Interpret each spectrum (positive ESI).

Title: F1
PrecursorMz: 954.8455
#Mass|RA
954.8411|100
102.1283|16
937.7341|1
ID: Best ion formula, uncertain: C61H112NO6+. Confidence 0.84. Eluted at 10.0 min.

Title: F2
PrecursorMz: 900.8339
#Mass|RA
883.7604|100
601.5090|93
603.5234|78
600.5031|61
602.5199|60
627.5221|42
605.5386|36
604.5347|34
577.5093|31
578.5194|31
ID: Best ion formula, uncertain: C58H110NO5+. Another ion of the same compound would help confirm this. Eluted at 10.3 min.

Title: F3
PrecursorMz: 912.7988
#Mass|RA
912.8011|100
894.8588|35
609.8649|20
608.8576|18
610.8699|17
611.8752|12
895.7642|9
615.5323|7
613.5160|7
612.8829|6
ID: Best ion formula, uncertain: C58H106NO6+. Eluted at 10.4 min.

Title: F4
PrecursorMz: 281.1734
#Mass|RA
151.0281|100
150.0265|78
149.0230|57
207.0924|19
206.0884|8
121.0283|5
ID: Best ion formula, uncertain: C16H25O4+. This spectrum alone may not be enough to confirm it. Some main peaks are unassigned, so the spectrum may be mixed. Eluted at 11.0 min.

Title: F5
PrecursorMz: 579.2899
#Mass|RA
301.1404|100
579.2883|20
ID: Best ion formula, uncertain: C32H44NaO8+. Another ion of the same compound would help confirm this. Confidence 0.53. Eluted at 11.4 min.
Peak assignments: 579.2883 precursor | 301.1404 C16H22NaO4+

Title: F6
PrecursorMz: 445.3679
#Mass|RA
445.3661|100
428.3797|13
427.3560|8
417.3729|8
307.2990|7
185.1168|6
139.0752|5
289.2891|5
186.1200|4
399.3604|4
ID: Precursor loses CO to 417.3729. No confident formula. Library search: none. Eluted at 12.4 min.

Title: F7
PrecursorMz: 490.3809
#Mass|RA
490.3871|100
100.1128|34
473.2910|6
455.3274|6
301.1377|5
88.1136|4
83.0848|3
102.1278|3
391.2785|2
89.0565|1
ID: Small ions: 102.1278 C6H16N+, 100.1128 C6H14N+, 83.0848 C6H11+. No confident formula. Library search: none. Eluted at 12.5 min.

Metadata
Species: Homo sapiens
Study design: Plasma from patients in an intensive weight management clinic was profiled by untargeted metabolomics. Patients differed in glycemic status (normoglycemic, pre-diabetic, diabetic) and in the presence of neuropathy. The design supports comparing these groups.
Method: reversed-phase LC-MS QTOF positive mode
Clinical group: Diabetic
Neuropathy: no neuropathy
Material: plasma
Project: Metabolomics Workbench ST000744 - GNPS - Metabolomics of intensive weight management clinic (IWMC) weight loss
